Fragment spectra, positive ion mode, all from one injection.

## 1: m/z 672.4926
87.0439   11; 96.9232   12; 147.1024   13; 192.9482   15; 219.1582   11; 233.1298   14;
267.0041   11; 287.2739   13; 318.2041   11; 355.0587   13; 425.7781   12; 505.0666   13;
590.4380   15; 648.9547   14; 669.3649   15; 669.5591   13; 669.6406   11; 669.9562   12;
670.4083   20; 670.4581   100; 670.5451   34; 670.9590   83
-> Low-mass fragments fit 87.0439 C4H7O2+. No confident formula. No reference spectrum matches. RT = 8.0 min

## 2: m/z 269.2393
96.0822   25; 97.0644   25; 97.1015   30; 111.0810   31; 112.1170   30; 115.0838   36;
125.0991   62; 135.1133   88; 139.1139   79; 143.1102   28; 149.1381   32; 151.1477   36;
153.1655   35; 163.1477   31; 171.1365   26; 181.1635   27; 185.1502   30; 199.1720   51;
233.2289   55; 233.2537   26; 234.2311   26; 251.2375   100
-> No confident formula. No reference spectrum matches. RT = 7.5 min

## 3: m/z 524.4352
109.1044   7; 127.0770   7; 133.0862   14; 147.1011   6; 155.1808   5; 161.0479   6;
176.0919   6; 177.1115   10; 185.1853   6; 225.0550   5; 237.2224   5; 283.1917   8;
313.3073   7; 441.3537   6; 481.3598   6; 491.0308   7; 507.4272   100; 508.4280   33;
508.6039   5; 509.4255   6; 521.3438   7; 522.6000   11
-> Low-mass fragments fit 155.1808 C11H23+, 127.0770 C7H11O2+. No confident formula. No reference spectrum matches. RT = 8.0 min

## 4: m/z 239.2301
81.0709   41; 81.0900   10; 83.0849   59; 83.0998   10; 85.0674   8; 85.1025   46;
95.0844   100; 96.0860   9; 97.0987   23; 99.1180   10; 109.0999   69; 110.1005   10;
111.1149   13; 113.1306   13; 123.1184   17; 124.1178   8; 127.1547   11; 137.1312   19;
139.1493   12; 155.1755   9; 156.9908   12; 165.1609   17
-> No confident formula. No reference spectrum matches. RT = 7.6 min

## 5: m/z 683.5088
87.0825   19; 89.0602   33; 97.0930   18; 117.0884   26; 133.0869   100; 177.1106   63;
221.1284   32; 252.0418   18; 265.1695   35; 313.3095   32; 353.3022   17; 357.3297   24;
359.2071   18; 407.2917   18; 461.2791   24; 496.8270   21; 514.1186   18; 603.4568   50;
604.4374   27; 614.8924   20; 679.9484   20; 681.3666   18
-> Low-mass fragments fit 89.0602 C4H9O2+. Commonly read as 89.0602 (polyethylene glycol unit), though other structures fit. No confident formula. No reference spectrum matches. RT = 7.9 min

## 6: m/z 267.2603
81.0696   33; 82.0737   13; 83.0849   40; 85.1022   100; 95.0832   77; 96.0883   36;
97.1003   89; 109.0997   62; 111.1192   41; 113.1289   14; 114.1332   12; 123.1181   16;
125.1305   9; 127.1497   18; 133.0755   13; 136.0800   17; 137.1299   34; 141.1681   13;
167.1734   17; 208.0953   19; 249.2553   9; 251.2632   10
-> No confident formula. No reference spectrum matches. RT = 8.2 min

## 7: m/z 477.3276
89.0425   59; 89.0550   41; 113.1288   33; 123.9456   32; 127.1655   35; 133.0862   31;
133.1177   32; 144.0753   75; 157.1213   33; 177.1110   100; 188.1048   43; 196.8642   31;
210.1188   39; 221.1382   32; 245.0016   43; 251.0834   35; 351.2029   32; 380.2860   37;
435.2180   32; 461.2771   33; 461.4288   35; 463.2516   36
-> No confident formula. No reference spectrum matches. RT = 8.4 min

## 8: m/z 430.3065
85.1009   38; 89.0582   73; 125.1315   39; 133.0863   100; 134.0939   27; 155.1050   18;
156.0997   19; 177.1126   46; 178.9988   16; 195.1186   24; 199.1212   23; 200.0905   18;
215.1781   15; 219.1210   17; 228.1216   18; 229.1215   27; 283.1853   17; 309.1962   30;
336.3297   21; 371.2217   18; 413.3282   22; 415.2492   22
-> Low-mass fragments fit 125.1315 C9H17+, 89.0582 C4H9O2+, 85.1009 C6H13+. Commonly read as 89.0582 (polyethylene glycol unit), though other structures fit. No confident formula. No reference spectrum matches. RT = 7.8 min

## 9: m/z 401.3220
95.0826   22; 128.1131   7; 133.1011   7 "C10H13+"; 157.1035   11; 159.1088   8; 163.1543   8;
201.1481   51 "C11H21O3+"; 201.1912   9; 203.1510   10; 205.1925   8 "C15H25+"; 206.1940   8; 219.2088   8 "C16H27+";
229.1822   12 "C13H25O3+"; 249.1932   8; 257.2099   63 "C15H29O3+"; 283.2316   10; 285.2414   16 "C17H33O3+"; 316.9254   10;
382.4171   12; 383.3168   100 "C23H43O4+ (loss of H2O)"; 383.4041   10; 384.3218   22
-> Tentative composition C23H45O5+. RT = 8.1 min

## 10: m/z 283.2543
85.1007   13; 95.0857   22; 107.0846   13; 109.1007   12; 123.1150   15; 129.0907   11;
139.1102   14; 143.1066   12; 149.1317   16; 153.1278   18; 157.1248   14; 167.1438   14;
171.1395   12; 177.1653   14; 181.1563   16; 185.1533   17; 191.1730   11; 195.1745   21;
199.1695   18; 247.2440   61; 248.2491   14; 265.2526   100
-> No confident formula. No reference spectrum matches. RT = 7.7 min

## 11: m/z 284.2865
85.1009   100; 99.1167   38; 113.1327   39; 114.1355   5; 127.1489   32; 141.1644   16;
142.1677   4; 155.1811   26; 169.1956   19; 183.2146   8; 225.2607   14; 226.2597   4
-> No confident formula. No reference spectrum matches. RT = 8.0 min

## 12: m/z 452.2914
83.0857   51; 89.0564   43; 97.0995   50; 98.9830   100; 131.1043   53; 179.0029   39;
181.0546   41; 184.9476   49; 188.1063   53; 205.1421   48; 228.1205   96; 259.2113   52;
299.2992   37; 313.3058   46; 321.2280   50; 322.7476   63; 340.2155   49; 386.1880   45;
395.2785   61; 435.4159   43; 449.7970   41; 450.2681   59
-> Low-mass fragments fit 97.0995 C7H13+, 83.0857 C6H11+. No confident formula. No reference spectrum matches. RT = 7.8 min

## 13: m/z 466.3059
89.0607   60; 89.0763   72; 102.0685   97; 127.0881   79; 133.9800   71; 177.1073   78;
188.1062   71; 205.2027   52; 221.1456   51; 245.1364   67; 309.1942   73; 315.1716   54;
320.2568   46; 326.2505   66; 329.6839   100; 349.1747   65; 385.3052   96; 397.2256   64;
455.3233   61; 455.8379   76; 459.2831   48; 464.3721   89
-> Low-mass fragments fit 127.0881 C6H11N2O+, 89.0607 C4H9O2+. Commonly read as 89.0607 (polyethylene glycol unit), though other structures fit. No confident formula. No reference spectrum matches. RT = 8.4 min

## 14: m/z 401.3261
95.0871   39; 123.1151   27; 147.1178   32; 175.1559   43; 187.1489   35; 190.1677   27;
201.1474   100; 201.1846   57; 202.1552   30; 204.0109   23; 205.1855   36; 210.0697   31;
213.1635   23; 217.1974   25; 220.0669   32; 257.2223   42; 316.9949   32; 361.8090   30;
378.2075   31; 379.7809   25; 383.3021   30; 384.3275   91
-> The ion is C23H45O5+. This scan alone may not settle the call. RT = 8.2 min

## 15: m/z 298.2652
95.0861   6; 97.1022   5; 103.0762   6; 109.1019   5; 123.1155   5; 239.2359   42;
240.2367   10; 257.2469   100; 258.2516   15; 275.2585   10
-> Low-mass fragments fit 97.1022 C7H13+, 95.0861 C7H11+. No confident formula. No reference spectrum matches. RT = 7.6 min

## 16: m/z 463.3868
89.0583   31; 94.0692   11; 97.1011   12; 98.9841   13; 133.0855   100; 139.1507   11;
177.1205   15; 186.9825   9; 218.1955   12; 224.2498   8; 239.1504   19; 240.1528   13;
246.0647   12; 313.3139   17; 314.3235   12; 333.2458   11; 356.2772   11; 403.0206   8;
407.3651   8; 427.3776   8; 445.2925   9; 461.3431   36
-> Low-mass fragments fit 97.1011 C7H13+, 89.0583 C4H9O2+. Commonly read as 89.0583 (polyethylene glycol unit), though other structures fit. No confident formula. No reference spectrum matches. RT = 8.0 min

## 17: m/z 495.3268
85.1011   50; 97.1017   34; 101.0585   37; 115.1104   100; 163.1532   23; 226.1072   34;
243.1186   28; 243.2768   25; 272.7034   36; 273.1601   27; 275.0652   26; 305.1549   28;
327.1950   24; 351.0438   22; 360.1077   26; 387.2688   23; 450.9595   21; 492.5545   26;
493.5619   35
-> Low-mass fragments fit 163.1532 C6H19N4O+, 97.1017 C7H13+, 85.1011 C6H13+. No confident formula. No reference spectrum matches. RT = 8.1 min

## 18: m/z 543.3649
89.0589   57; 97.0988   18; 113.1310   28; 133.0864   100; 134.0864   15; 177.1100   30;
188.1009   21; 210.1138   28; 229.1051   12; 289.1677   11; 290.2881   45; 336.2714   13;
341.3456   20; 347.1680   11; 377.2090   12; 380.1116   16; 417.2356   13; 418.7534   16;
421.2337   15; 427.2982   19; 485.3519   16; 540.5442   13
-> Low-mass fragments fit 113.1310 C8H17+, 89.0589 C4H9O2+. Commonly read as 89.0589 (polyethylene glycol unit), though other structures fit. No confident formula. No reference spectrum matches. RT = 8.3 min

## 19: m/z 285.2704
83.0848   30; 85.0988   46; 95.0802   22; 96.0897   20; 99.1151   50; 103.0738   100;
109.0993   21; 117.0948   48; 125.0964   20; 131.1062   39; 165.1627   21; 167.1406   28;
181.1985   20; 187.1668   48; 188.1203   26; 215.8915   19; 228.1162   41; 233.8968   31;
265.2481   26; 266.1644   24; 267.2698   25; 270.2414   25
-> Low-mass fragments fit 83.0848 C6H11+. No confident formula. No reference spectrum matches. RT = 8.2 min

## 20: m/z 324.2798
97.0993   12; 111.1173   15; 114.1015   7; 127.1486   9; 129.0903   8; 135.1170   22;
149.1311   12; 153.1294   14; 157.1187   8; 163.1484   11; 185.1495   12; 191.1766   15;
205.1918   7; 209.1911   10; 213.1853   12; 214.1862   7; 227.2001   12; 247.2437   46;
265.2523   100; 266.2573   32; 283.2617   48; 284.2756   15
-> Low-mass fragments fit 111.1173 C8H15+, 97.0993 C7H13+. No confident formula. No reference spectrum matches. RT = 7.8 min

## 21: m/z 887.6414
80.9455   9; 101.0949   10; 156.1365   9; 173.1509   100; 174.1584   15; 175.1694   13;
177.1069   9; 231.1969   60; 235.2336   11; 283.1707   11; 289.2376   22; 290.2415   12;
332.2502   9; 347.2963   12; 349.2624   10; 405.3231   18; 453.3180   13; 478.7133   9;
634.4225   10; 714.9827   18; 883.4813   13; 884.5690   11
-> Low-mass fragments fit 174.1584 C8H20N3O+. No confident formula. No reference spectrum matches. RT = 7.9 min

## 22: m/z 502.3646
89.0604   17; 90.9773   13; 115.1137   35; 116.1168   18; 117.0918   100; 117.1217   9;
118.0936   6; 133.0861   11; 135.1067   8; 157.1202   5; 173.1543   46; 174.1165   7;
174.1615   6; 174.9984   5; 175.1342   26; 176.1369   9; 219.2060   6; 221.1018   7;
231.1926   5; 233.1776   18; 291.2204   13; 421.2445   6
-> Low-mass fragments fit 174.1615 C8H20N3O+, 116.1168 C5H14N3+, 89.0604 C4H9O2+. Commonly read as 89.0604 (polyethylene glycol unit), though other structures fit. No confident formula. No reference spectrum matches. RT = 8.3 min

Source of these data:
Source: Homo sapiens
Mass spectrometer: maXis
Study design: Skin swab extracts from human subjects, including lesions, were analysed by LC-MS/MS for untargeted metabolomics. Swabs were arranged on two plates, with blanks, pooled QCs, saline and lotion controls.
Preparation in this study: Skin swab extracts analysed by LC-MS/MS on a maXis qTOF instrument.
Material: skin swab extract
Dataset: skin swabs
